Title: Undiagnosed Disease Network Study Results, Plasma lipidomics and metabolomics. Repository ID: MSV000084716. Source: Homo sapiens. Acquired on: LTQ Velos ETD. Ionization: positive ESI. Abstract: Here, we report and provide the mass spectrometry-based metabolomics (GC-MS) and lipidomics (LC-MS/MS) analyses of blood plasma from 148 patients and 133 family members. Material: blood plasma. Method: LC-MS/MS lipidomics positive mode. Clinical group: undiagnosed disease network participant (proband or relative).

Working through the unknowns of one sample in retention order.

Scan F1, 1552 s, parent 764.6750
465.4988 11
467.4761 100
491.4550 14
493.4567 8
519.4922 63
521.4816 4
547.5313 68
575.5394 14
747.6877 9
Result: The ion is C47H90NO6+. This scan alone may not settle the call. Some main peaks are unassigned, so the spectrum may be mixed.

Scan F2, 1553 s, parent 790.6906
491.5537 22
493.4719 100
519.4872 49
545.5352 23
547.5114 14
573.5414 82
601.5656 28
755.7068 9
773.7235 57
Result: The ion is C49H92NO6+. This scan alone may not settle the call.

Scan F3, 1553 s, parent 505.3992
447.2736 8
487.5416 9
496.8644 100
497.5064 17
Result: Tentative composition C30H53N2O4+. This scan alone may not settle the call. Some main peaks are unassigned, so the spectrum may be mixed.

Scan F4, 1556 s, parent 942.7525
269.1310 4
317.1496 7
335.1841 4
337.2220 22
595.4777 5
597.4653 20 C42H61O2+
621.5109 100 C38H69O6+
623.4734 82
625.4915 4
645.4626 13
647.5260 12 C40H71O6+
907.7433 5
925.7280 66 C61H97O6+ (loss of NH3)
Result: Ion C61H100NO6+, likely [M+NH4]+ of C61H96O6; structure open. This scan alone may not settle the call.

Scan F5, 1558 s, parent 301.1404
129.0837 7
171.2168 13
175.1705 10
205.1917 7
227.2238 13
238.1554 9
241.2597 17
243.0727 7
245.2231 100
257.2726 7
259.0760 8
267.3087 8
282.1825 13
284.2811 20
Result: Tentative composition C16H22NaO4+. This scan alone may not settle the call.

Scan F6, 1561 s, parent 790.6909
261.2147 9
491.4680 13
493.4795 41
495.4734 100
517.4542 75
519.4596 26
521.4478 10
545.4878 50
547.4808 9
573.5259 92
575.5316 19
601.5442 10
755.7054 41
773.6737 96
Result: Tentative composition C49H92NO6+.

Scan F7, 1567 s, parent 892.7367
311.2698 7
317.2305 29
545.5146 9 C33H69O5+
547.5167 28
571.5478 52 C39H71O2+
573.5329 99
595.5212 15
597.5502 31 C40H71NO2+•
599.5474 10
619.5438 11 C43H71O2+
621.5489 22 C42H71NO2+•
635.5410 9 C43H71O3+
857.7972 9
875.7993 100
Result: Tentative composition C57H98NO6+. Class: Glycerolipids.

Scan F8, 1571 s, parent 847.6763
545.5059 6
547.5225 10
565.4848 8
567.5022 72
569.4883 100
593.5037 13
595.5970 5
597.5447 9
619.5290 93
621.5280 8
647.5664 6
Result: The ion is C53H92NaO6+. This scan alone may not settle the call.

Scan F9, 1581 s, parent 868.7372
547.5104 43 C36H67O3+
569.4965 5
571.5123 17
573.5267 27 C38H69O3+
575.5120 43
595.5150 26
597.4879 12 C39H65O4+
623.5156 6
833.7231 9
851.7253 100
Result: Tentative composition C55H98NO6+. Class: Glycerolipids.

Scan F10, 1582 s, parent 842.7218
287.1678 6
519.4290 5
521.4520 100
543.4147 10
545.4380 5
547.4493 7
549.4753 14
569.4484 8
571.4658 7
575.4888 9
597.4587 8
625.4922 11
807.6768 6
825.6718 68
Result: The ion is C53H96NO6+. This scan alone may not settle the call.

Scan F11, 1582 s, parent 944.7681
337.3161 13
339.3190 6
597.5749 8
599.5919 19
621.6349 9 C45H81+
623.5847 100
625.5349 32 C45H69O+
645.5877 4
647.5802 10
649.5824 5
909.8145 5
927.8306 54
Result: Tentative composition C61H102NO6+.

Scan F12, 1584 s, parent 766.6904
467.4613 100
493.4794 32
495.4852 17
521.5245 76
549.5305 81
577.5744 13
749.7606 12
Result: Tentative composition C47H92NO6+. This scan alone may not settle the call.

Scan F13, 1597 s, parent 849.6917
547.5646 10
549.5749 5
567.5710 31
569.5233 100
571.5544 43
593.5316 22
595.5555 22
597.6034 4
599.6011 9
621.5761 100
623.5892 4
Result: The ion is C53H94NaO6+. This scan alone may not settle the call.

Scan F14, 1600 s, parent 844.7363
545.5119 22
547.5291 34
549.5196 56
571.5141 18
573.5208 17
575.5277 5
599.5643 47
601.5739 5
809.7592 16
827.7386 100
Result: The ion is C53H98NO6+. This scan alone may not settle the call.

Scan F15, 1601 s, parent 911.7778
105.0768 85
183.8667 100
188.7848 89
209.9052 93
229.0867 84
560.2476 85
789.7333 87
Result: Tentative composition C57H103N2O6+. This ion alone may not settle the call.

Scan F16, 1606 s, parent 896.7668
597.5401 30
599.5560 35
601.5173 40 C39H69O4+
861.7798 9
879.7661 100 C57H101NO5+•
Result: The ion is C57H102NO6+. Class: Glycerolipids. This scan alone may not settle the call.

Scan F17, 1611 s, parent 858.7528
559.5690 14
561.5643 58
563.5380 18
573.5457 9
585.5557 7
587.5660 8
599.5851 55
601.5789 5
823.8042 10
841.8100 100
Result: Tentative composition C54H100NO6+. This scan alone may not settle the call.

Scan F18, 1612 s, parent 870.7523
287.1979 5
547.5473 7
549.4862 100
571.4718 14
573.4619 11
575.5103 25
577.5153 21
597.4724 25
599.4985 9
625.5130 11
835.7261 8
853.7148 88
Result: The ion is C55H100NO6+.

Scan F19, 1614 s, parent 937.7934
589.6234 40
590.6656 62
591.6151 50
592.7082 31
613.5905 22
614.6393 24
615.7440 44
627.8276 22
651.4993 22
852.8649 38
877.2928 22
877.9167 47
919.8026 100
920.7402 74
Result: Tentative composition C59H105N2O6+. This ion alone may not settle the call.

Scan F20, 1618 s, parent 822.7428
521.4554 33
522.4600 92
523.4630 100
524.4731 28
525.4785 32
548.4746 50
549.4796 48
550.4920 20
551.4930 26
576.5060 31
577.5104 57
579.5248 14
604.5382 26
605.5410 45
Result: Tentative composition C51H98NO6+. The selected precursor is its M+2 isotope peak.

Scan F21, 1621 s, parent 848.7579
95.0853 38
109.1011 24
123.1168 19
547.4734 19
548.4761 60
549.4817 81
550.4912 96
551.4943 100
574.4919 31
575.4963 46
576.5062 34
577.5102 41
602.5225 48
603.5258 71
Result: Tentative composition C53H100NO6+. The selected precursor is its M+2 isotope peak.

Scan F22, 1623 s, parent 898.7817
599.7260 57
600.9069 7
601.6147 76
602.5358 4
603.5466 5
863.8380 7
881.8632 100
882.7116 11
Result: The ion is C57H104NO6+. This scan alone may not settle the call.

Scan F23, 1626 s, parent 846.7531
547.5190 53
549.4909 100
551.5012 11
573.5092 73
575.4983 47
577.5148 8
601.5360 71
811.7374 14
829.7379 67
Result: Tentative composition C53H100NO6+. This scan alone may not settle the call.

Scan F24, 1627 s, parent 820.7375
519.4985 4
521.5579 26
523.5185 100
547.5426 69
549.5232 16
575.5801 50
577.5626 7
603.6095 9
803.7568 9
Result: The ion is C51H98NO6+. This scan alone may not settle the call.

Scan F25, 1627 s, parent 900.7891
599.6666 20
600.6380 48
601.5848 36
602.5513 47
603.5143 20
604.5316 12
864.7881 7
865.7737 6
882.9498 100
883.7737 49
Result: Tentative composition C57H104NO6+. The selected precursor is its M+2 isotope peak.

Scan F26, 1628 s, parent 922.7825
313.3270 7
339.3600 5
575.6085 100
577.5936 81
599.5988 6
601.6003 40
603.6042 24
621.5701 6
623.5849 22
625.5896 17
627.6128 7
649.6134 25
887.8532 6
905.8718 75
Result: Tentative composition C59H104NO6+.

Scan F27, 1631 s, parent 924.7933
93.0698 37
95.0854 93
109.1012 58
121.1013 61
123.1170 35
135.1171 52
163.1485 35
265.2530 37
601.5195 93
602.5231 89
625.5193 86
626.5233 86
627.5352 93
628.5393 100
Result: The ion is C59H104NO6+. Class: Glycerolipids. The selected precursor is its M+2 isotope peak.

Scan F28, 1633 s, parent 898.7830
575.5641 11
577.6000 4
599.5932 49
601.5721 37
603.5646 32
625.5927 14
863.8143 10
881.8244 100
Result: The ion is C57H104NO6+. This scan alone may not settle the call. Some main peaks are unassigned, so the spectrum may be mixed.

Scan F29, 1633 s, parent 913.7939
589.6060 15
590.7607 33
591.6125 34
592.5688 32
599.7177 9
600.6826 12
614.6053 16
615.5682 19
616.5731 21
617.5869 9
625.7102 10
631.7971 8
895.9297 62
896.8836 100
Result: Tentative composition C57H105N2O6+. This ion alone may not settle the call.
